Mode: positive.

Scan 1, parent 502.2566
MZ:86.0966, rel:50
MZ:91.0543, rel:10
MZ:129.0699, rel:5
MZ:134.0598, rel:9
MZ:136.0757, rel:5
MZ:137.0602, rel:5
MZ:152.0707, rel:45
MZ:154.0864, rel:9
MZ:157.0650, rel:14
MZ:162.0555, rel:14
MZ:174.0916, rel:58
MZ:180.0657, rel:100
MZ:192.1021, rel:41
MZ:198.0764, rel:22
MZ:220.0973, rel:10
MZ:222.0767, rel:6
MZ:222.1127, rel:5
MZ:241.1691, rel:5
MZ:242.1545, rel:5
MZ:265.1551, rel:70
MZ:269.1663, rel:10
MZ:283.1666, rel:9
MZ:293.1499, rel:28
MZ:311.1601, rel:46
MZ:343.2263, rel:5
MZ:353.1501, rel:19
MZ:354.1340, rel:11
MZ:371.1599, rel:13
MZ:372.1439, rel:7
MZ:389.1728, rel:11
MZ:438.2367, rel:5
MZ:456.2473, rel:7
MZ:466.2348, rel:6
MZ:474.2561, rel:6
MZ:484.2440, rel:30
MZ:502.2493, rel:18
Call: Tentative composition C26H36N3O7+. (p = 0.81). RT 3.4 min.
Peaks:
- 86.0966 = C5H12N+
- 91.0543 = C7H7+
- 129.0699 = C10H9+
- 134.0598 = C8H8NO+
- 136.0757 = C8H10NO+
- 137.0602 = C8H9O2+
- 152.0707 = C8H10NO2+
- 154.0864 = C8H12NO2+
- 157.0650 = C11H9O+
- 162.0555 = C9H8NO2+
- 174.0916 = C11H12NO+
- 180.0657 = C9H10NO3+
- 192.1021 = C11H14NO2+
- 198.0764 = C9H12NO4+
- 220.0973 = C12H14NO3+
- 222.0767 = C11H12NO4+
- 222.1127 = C12H16NO3+
- 241.1691 = C16H21N2+
- 242.1545 = C16H20NO+
- 265.1551 = C14H21N2O3+
- 269.1663 = C17H21N2O+
- 283.1666 = C14H23N2O4+
- 293.1499 = C15H21N2O4+
- 311.1601 = C15H23N2O5+
- 343.2263 = C22H31O3+
- 353.1501 = C20H21N2O4+
- 354.1340 = C20H20NO5+
- 371.1599 = C20H23N2O5+
- 372.1439 = C20H22NO6+
- 389.1728 = C20H25N2O6+
- 466.2348 = C26H32N3O5+ (loss of 2 H2O)
- 484.2440 = C26H34N3O6+ (loss of H2O)

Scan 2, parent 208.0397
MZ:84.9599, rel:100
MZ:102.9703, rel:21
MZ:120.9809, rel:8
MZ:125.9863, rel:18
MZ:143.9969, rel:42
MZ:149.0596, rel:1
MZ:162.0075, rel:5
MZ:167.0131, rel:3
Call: Reads as calcium adduct ion (CaC7H10N3O2+). (p = 0.80). RT 3.2 min.

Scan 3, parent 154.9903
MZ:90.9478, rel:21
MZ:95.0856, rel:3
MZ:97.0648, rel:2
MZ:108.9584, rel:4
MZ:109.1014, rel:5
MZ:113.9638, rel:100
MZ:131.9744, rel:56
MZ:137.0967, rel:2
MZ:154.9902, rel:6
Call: Reads as iron adduct ion (FeC4H7N2O+). (p = 0.92). RT 3.8 min.

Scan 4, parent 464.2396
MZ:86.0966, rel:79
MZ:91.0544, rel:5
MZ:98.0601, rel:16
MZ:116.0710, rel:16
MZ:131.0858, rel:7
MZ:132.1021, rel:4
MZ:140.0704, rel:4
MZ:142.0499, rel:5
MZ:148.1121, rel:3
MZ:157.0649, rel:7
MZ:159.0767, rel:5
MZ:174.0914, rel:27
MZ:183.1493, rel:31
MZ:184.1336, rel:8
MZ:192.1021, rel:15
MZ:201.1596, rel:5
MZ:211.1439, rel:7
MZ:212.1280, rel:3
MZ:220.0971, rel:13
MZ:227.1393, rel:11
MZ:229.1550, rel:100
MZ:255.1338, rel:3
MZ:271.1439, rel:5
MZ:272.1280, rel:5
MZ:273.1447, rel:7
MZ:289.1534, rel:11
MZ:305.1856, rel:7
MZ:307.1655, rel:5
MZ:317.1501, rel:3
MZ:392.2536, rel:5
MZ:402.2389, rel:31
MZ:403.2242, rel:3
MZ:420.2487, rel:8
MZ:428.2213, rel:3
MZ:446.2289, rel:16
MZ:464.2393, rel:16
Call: C23H34N3O7+; most likely C23H33N3O7 as [M+H]+. No structure assigned. (p = 0.88). RT 3.2 min.
Peaks:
- 86.0966 = C5H12N+
- 91.0544 = C7H7+
- 98.0601 = C5H8NO+
- 116.0710 = C5H10NO2+
- 131.0858 = C10H11+
- 142.0499 = C6H8NO3+
- 157.0649 = C11H9O+
- 159.0767 = C6H11N2O3+
- 174.0914 = C11H12NO+
- 183.1493 = C10H19N2O+
- 184.1336 = C10H18NO2+
- 192.1021 = C11H14NO2+
- 201.1596 = C10H21N2O2+
- 211.1439 = C11H19N2O2+
- 220.0971 = C12H14NO3+
- 227.1393 = C11H19N2O3+
- 229.1550 = C11H21N2O3+
- 271.1439 = C16H19N2O2+
- 272.1280 = C16H18NO3+
- 273.1447 = C12H21N2O5+
- 305.1856 = C17H25N2O3+
- 307.1655 = C16H23N2O4+
- 392.2536 = C21H34N3O4+ (loss of C2O3)
- 402.2389 = C22H32N3O4+ (loss of CH2O3)
- 420.2487 = C22H34N3O5+ (loss of CO2)
- 446.2289 = C23H32N3O6+ (loss of H2O)
- 464.2393 = precursor

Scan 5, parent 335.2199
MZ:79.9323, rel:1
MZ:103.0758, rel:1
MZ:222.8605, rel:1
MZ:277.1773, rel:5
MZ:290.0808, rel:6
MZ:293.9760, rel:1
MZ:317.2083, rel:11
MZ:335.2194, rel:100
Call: Tentative composition C18H32NaO4+. (p = 0.84). RT 3.4 min.
Peaks:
- 103.0758 = C5H11O2+
- 277.1773 = C15H26NaO3+ (loss of C3H6O)
- 317.2083 = C18H30NaO3+ (loss of H2O)
- 335.2194 = precursor

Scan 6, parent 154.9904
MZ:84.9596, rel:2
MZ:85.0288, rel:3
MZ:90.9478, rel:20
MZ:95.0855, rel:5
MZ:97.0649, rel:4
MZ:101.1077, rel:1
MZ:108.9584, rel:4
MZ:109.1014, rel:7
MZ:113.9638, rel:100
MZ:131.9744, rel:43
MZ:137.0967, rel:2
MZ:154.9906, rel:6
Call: Reads as iron adduct ion (FeC4H7N2O+). (p = 0.92). RT 3.4 min.

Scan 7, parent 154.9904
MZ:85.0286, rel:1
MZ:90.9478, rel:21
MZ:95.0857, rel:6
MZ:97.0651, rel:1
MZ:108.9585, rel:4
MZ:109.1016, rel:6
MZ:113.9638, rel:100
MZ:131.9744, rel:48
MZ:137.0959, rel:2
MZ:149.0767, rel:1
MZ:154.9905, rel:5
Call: Reads as iron adduct ion (FeC4H7N2O+). (p = 0.92). RT 3.5 min.

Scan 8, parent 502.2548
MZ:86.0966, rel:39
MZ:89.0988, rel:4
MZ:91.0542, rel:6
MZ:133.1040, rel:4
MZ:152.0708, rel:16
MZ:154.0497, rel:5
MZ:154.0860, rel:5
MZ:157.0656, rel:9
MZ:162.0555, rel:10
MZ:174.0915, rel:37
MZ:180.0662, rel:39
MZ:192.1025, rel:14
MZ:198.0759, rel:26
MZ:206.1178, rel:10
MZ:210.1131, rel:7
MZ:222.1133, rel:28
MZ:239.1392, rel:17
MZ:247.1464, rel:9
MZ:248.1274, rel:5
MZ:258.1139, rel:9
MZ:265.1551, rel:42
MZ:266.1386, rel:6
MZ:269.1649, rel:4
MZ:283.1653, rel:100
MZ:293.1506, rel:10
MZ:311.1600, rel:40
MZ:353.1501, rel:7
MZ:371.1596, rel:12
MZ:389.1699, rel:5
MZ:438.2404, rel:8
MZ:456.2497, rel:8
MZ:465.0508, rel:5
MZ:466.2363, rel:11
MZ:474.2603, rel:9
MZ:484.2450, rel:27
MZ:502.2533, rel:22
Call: C26H36N3O7+; most likely C26H35N3O7 as [M+H]+. No structure assigned. Class: Carboxylic acids and derivatives. (p = 0.82). RT 3.3 min.
Peaks:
- 86.0966 = C5H12N+
- 91.0542 = C7H7+
- 152.0708 = C8H10NO2+
- 154.0497 = C7H8NO3+
- 154.0860 = C8H12NO2+
- 157.0656 = C11H9O+
- 162.0555 = C9H8NO2+
- 174.0915 = C11H12NO+
- 180.0662 = C9H10NO3+
- 192.1025 = C11H14NO2+
- 198.0759 = C9H12NO4+
- 206.1178 = C12H16NO2+
- 210.1131 = C11H16NO3+
- 222.1133 = C12H16NO3+
- 239.1392 = C12H19N2O3+
- 248.1274 = C14H18NO3+
- 258.1139 = C15H16NO3+
- 265.1551 = C14H21N2O3+
- 266.1386 = C14H20NO4+
- 269.1649 = C17H21N2O+
- 283.1653 = C14H23N2O4+
- 293.1506 = C15H21N2O4+
- 311.1600 = C15H23N2O5+
- 353.1501 = C20H21N2O4+
- 371.1596 = C20H23N2O5+
- 389.1699 = C20H25N2O6+
- 438.2404 = C25H32N3O4+ (loss of CH2O2 + H2O)
- 456.2497 = C25H34N3O5+ (loss of CH2O2)
- 466.2363 = C26H32N3O5+ (loss of 2 H2O)
- 474.2603 = C25H36N3O6+ (loss of CO)
- 484.2450 = C26H34N3O6+ (loss of H2O)
- 502.2533 = precursor

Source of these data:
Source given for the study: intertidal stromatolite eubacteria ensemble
Instrument: Q Exactive
Preparation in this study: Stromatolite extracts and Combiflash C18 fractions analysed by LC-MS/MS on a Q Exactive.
Flag: 10
Material: stromatolite
Setting: intertidal pool
Title: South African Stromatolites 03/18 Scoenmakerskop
